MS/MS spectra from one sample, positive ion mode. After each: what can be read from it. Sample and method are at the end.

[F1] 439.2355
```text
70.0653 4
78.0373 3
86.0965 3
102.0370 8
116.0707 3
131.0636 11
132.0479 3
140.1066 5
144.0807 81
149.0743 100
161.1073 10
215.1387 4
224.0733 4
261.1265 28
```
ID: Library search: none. Candidate ion formulas, none certain: C21H35N4O4S+ (98% of fragment height). If right, neutral C21H34N4O4S, [M+H]+. Under C21H35N4O4S+: peaks explained: 215.1387 C10H19N2O3+, 161.1073 C10H13N2+, 149.0743 C5H13N2OS+, 144.0807 C10H10N+, 140.1066 C8H14NO+, 131.0636 C5H11N2S+, 102.0370 C4H8NS+, 70.0653 C4H8N+. Eluted at 171 s.

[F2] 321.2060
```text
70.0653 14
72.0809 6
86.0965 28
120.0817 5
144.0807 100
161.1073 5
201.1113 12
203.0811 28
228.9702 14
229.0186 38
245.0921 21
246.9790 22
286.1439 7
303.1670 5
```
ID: [2M+H]+ of C10H12N2; best candidate, uncertain: Tryptamine, NCCc1c[nH]c2ccccc12. This ion alone may not settle the call. Eluted at 172 s.
Annotated peaks: 161.1073 C10H13N2+; 144.0807 C10H10N+; 120.0817 C8H10N+; 86.0965 C5H12N+; 72.0809 C4H10N+; 70.0653 C4H8N+

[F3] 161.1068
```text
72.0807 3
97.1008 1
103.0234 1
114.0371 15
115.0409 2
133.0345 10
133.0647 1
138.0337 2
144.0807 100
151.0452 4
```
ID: [M+H]+ of C10H12N2, probably Tryptamine, NCCc1c[nH]c2ccccc12. Eluted at 176 s.
Candidates for C10H12N2 [M+H]+, with the chance of each: Tryptamine, NCCc1c[nH]c2ccccc12, p=73%; other, p=27%
Annotated peaks: 144.0807 C10H10N+ (NH3 lost)

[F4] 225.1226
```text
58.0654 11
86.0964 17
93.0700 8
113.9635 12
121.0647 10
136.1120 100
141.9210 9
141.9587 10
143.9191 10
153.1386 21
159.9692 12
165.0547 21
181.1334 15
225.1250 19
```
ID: C11H17N2O3+; most likely C11H16N2O3 as [M+H]+. No structure assigned. Eluted at 178 s.
Annotated peaks: 225.1250 C11H17N2O3+ (precursor); 181.1334 C10H17N2O+ (CO2 lost); 165.0547 C9H9O3+ (C2H8N2 lost); 153.1386 C9H17N2+ (C2O3 lost); 136.1120 C9H14N+ (C2H3NO3 lost); 121.0647 C8H9O+; 93.0700 C7H9+; 86.0964 C5H12N+; 58.0654 C3H8N+

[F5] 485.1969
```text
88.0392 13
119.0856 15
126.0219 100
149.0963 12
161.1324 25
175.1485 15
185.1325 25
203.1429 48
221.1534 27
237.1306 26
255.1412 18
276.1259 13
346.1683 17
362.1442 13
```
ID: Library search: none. No formula scored well. Small ions: 161.1324 C12H17+, 149.0963 C10H13O+, 119.0856 C9H11+, 88.0392 C3H6NO2+. Eluted at 182 s.

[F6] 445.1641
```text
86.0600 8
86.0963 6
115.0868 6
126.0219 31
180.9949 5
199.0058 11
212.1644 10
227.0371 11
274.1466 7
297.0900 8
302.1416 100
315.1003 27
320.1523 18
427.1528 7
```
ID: C16H33N2O8S2+; most likely C16H32N2O8S2 as [M+H]+. No structure assigned. Eluted at 184 s.
Candidates for C16H32N2O8S2 [M+H]+, with the chance of each: O=C(CCCCCCCCCCC(=O)NCCS(=O)(=O)O)NCCS(=O)(=O)O (in silico), p=20%; other, p=80%
Annotated peaks: 320.1523 C14H26NO5S+; 315.1003 C13H19N2O5S+; 302.1416 C14H24NO4S+; 297.0900 C13H17N2O4S+; 274.1466 C13H24NO3S+; 227.0371 C10H11O4S+; 212.1644 C12H22NO2+; 199.0058 C8H7O4S+; 180.9949 C8H5O3S+; 126.0219 C2H8NO3S+; 115.0868 C5H11N2O+; 86.0963 C5H12N+; 86.0600 C4H8NO+

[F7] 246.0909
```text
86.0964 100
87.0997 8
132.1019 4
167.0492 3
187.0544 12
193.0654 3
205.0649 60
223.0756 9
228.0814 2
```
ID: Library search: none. Candidate ion formulas, none certain: C17H12NO+ (77% of fragment height). Small ions: 86.0964 C5H12N+. Commonly read as 86.0964 (leucine or isoleucine immonium), though other structures fit. Eluted at 185 s.

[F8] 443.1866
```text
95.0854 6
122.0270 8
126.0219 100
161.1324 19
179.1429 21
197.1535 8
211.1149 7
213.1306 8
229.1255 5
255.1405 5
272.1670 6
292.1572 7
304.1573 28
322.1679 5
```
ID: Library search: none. Candidate ion formulas, none certain: C17H35N2O7S2+ (100% of fragment height). Small ions: 161.1324 C12H17+, 95.0854 C7H11+. Eluted at 185 s.

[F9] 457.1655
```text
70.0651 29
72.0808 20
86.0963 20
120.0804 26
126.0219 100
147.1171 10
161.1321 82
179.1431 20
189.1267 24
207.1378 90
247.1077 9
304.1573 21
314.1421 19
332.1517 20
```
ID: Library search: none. No formula scored well. Small ions: 161.1321 C12H17+, 147.1171 C11H15+, 120.0804 C8H10N+, 86.0963 C5H12N+, 72.0808 C4H10N+, 70.0651 C4H8N+. Commonly read as 120.0804 (phenylalanine immonium), 86.0963 (leucine or isoleucine immonium), 70.0651 (proline immonium), though other structures fit. Eluted at 188 s.

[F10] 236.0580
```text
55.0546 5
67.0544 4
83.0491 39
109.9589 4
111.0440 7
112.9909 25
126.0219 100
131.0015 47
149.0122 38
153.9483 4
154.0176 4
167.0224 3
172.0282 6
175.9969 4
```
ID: Best ion formula, uncertain: C8H14NO5S+. Eluted at 189 s.
Candidates for C8H13NO5S [M+H]+, with the chance of each: O=C(C=CC=CCO)NCCS(=O)(=O)O (in silico), p=15%; other, p=85%
Annotated peaks: 172.0282 C3H10NO5S+ (C5H4 lost); 126.0219 C2H8NO3S+; 112.9909 CH5O4S+; 111.0440 C6H7O2+; 83.0491 C5H7O+; 67.0544 C5H7+; 55.0546 C4H7+

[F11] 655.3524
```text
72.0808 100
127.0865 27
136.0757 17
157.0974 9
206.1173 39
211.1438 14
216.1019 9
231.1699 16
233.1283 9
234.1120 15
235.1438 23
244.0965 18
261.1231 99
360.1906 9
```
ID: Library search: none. Candidate ion formulas, none certain: C31H51N4O11+ (100% of fragment height). Small ions: 157.0974 C7H13N2O2+, 136.0757 C8H10NO+, 127.0865 C6H11N2O+, 72.0808 C4H10N+. Commonly read as 136.0757 (tyrosine immonium), though other structures fit. Eluted at 192 s.

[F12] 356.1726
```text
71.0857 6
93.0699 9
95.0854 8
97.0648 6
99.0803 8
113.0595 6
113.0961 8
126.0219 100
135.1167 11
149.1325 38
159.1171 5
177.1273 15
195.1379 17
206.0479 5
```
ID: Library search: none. Candidate ion formulas, none certain: C14H30NO7S+ (96% of fragment height). Small ions: 159.1171 C12H15+, 149.1325 C11H17+, 135.1167 C10H15+, 113.0961 C7H13O+, 113.0595 C6H9O2+, 99.0803 C6H11O+, 97.0648 C6H9O+, 95.0854 C7H11+, 93.0699 C7H9+, 71.0857 C5H11+. Eluted at 194 s.

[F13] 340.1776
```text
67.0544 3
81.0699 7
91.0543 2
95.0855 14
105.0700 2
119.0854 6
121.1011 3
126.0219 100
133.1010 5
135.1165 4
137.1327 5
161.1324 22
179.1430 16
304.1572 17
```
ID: C14H30NO6S+; most likely C14H29NO6S as [M+H]+. No structure assigned. Likely class: Fatty Acyls. Eluted at 198 s.
Annotated peaks: 304.1572 C14H26NO4S+ (2 H2O lost); 179.1430 C12H19O+; 161.1324 C12H17+; 137.1327 C10H17+; 135.1165 C10H15+; 133.1010 C10H13+; 126.0219 C2H8NO3S+; 119.0854 C9H11+; 95.0855 C7H11+; 81.0699 C6H9+

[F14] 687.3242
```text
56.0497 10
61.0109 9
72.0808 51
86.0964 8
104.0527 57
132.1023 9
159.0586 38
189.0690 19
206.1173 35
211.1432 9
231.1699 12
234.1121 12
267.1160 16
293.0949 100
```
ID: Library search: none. Candidate ion formulas, none certain: C40H51N2O4S2+ (100% of fragment height). Small ions: 132.1023 C6H14NO2+, 86.0964 C5H12N+, 72.0808 C4H10N+, 56.0497 C3H6N+. Eluted at 199 s.

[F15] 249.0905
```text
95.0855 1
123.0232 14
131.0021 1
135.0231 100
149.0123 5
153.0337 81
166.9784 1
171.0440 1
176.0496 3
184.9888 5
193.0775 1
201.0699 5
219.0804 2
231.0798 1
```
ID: Reads as calcium adduct ion (CaC11H17N2O2+). Eluted at 202 s.

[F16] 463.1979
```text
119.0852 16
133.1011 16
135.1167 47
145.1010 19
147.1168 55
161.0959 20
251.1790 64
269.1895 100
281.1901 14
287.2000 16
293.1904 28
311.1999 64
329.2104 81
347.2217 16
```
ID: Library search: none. No formula scored well. Small ions: 147.1168 C11H15+, 145.1010 C11H13+, 135.1167 C10H15+, 133.1011 C10H13+, 119.0852 C9H11+. Eluted at 203 s.

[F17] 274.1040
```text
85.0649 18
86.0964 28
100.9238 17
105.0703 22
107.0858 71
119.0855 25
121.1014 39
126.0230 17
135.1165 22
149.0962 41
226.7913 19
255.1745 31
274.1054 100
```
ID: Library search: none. Candidate ion formulas, none certain: C8H21NO7P+ (78% of fragment height); C13H17NNaO4+ (71% of fragment height). Small ions: 149.0962 C10H13O+, 135.1165 C10H15+, 121.1014 C9H13+, 119.0855 C9H11+, 107.0858 C8H11+, 105.0703 C8H9+, 86.0964 C5H12N+, 85.0649 C5H9O+. Commonly read as 86.0964 (leucine or isoleucine immonium), though other structures fit. Eluted at 206 s.

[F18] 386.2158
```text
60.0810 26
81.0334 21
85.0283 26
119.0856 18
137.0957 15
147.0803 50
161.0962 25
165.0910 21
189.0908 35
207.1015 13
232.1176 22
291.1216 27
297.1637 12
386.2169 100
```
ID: C19H32NO7+; most likely C19H31NO7 as [M+H]+. No structure assigned. Eluted at 208 s.
Annotated peaks: 386.2169 C19H32NO7+ (precursor); 291.1216 C16H19O5+ (C3H13NO2 lost); 232.1176 C10H18NO5+; 207.1015 C12H15O3+; 189.0908 C12H13O2+; 165.0910 C10H13O2+; 161.0962 C11H13O+; 147.0803 C10H11O+; 137.0957 C9H13O+; 119.0856 C9H11+; 85.0283 C4H5O2+; 81.0334 C5H5O+; 60.0810 C3H10N+

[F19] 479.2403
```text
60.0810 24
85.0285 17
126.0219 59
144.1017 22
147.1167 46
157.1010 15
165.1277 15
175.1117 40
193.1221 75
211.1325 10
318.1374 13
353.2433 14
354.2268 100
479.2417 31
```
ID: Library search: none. Candidate ion formulas, none certain: C21H39N2O8S+ (100% of fragment height). Under C21H39N2O8S+: fragment formulas: 354.2268 C19H32NO5+, 353.2433 C19H33N2O4+, 318.1374 C14H24NO5S+, 211.1325 C12H19O3+, 193.1221 C12H17O2+, 175.1117 C12H15O+, 165.1277 C11H17O+, 157.1010 C12H13+, 147.1167 C11H15+, 144.1017 C7H14NO2+, 126.0219 C2H8NO3S+, 85.0285 C4H5O2+, 60.0810 C3H10N+. Eluted at 211 s.

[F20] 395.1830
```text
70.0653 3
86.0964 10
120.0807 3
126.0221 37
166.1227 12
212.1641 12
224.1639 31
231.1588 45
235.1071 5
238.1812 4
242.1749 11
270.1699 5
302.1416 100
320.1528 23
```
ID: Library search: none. Candidate ion formulas, none certain: C16H31N2O7S+ (88% of fragment height). Losses from the precursor: C2H5NO2 to 320.1528. Small ions: 166.1227 C10H16NO+, 86.0964 C5H12N+. Eluted at 211 s.

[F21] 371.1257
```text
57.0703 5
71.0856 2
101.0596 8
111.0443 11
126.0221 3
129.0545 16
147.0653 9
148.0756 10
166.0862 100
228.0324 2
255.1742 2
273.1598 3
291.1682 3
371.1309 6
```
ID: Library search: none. Candidate ion formulas, none certain: C16H23N2O6S+ (88% of fragment height). If right, neutral C16H22N2O6S, [M+H]+. Under C16H23N2O6S+: main product ions: 166.0862 C9H12NO2+, 148.0756 C9H10NO+, 147.0653 C6H11O4+, 129.0545 C6H9O3+, 111.0443 C6H7O2+, 101.0596 C5H9O2+, 57.0703 C4H9+. Eluted at 212 s.

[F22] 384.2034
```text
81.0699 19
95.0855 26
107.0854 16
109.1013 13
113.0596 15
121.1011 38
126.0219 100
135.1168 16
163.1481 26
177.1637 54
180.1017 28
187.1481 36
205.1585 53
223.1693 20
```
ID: Best ion formula, uncertain: C16H34NO7S+. This ion alone may not settle the call. Eluted at 214 s.
Annotated peaks: 223.1693 C14H23O2+; 205.1585 C14H21O+; 187.1481 C14H19+; 180.1017 C10H14NO2+; 177.1637 C13H21+; 163.1481 C12H19+; 135.1168 C10H15+; 126.0219 C2H8NO3S+; 121.1011 C9H13+; 113.0596 C6H9O2+; 109.1013 C8H13+; 107.0854 C8H11+; 95.0855 C7H11+; 81.0699 C6H9+

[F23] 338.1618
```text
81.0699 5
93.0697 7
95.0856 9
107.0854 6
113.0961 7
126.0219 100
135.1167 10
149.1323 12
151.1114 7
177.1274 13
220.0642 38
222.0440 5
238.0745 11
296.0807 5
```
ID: C14H28NO6S+; most likely C14H27NO6S as [M+H]+. No structure assigned. Eluted at 215 s.
Annotated peaks: 238.0745 C8H16NO5S+; 220.0642 C8H14NO4S+; 177.1274 C12H17O+; 151.1114 C10H15O+; 149.1323 C11H17+; 135.1167 C10H15+; 126.0219 C2H8NO3S+; 113.0961 C7H13O+; 107.0854 C8H11+; 95.0856 C7H11+; 93.0697 C7H9+; 81.0699 C6H9+

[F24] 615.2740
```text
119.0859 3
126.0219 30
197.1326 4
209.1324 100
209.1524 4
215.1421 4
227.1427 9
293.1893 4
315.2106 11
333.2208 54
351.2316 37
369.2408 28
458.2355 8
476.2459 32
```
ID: Best ion formula, uncertain: C27H40N6NaO9+. This ion alone may not settle the call. Eluted at 223 s.
Annotated peaks: 476.2459 C21H35N5NaO6+; 227.1427 C16H19O+; 209.1324 C16H17+

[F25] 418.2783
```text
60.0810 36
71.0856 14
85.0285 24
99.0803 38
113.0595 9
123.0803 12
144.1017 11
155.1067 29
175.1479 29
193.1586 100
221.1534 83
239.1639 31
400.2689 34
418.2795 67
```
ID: C21H40NO7+; most likely C21H39NO7 as [M+H]+. No structure assigned. Eluted at 226 s.
Annotated peaks: 418.2795 C21H40NO7+ (precursor); 400.2689 C21H38NO6+ (H2O lost); 239.1639 C14H23O3+; 221.1534 C14H21O2+; 193.1586 C13H21O+; 175.1479 C13H19+; 155.1067 C9H15O2+; 144.1017 C7H14NO2+; 123.0803 C8H11O+; 113.0595 C6H9O2+; 99.0803 C6H11O+; 85.0285 C4H5O2+; 71.0856 C5H11+; 60.0810 C3H10N+

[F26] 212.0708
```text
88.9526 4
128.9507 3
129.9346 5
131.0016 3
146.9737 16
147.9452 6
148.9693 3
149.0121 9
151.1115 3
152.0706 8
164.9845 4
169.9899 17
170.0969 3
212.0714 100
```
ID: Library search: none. No formula scored well. Eluted at 228 s.

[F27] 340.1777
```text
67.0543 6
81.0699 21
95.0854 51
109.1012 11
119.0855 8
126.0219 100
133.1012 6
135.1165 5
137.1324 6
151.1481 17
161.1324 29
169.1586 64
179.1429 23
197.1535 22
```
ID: C14H30NO6S+; most likely C14H29NO6S as [M+H]+. No structure assigned. Eluted at 229 s.
Annotated peaks: 197.1535 C12H21O2+; 179.1429 C12H19O+; 169.1586 C11H21O+; 161.1324 C12H17+; 151.1481 C11H19+; 137.1324 C10H17+; 135.1165 C10H15+; 133.1012 C10H13+; 126.0219 C2H8NO3S+; 119.0855 C9H11+; 109.1012 C8H13+; 95.0854 C7H11+; 81.0699 C6H9+; 67.0543 C5H7+

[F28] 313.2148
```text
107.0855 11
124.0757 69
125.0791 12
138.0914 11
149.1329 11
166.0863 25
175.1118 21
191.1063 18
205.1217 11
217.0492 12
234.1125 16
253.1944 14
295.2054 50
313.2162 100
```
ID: The ion is C21H29O2+. Eluted at 231 s.
Candidates, with the chance of each: Bezisterim, C#CC1(O)CCC2C3C(O)C=C4CC(O)CCC4(C)C3CCC21C as [M+H-H2O]+, p=27%; CC=C1CCC2C(=C1C)C(=O)C1C2CC=C2CC(O)CCC21C as [M+H]+, p=4%; other, p=69%
Annotated peaks: 313.2162 C21H29O2+ (precursor); 295.2054 C21H27O+ (H2O lost); 253.1944 C19H25+ (C2H4O2 lost); 205.1217 C13H17O2+; 191.1063 C12H15O2+; 175.1118 C12H15O+; 149.1329 C11H17+; 107.0855 C8H11+

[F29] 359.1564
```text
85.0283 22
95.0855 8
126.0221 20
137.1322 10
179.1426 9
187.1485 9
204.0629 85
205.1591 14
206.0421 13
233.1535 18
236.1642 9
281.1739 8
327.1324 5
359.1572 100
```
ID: C17H24N2NaO5+; most likely C17H24N2O5 as [M+Na]+. No structure assigned. This scan alone may not settle the call. Eluted at 234 s.
Annotated peaks: 359.1572 C17H24N2NaO5+ (precursor); 327.1324 C16H20N2NaO4+ (CH4O lost); 236.1642 C14H22NO2+; 233.1535 C15H21O2+; 206.0421 C8H9NNaO4+; 205.1591 C14H21O+; 204.0629 C9H11NNaO3+; 187.1485 C14H19+; 179.1426 C12H19O+; 137.1322 C10H17+; 95.0855 C7H11+; 85.0283 C4H5O2+

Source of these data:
Organism or sample type: Panthera pardus
Instrument: Q Exactive
Method: LC-MS/MS, Q Exactive, DDA
Extract: 50% methanol
Material: feces
Project: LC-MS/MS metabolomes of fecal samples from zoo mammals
Keywords: Feces
